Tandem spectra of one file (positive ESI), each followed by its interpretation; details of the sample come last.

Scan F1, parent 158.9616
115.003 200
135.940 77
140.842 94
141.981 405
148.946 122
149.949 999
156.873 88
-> Likely inorganic or metal-containing ion. Elutes at 18.5 min.

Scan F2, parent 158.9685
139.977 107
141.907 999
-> Likely inorganic or metal-containing ion. Elutes at 19.4 min.

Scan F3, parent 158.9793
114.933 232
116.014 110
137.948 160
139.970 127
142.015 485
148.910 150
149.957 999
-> Likely inorganic or metal-containing ion. Elutes at 18.4 min.

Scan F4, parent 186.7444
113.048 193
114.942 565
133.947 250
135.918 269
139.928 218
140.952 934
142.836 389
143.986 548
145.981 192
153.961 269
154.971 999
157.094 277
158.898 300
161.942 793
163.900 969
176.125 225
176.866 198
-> Likely inorganic or metal-containing ion. Elutes at 18.8 min.

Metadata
Organism: Fungi
Instrument: amaZon X
Preparation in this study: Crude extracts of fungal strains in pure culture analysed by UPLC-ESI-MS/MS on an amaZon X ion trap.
Material: crude extract of pure fungal culture
Setting: root endosphere isolate
Method: UPLC-ESI-MS/MS, amaZon X
Data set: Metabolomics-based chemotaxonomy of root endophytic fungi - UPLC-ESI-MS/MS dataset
Keywords: Endophytes, Fungi
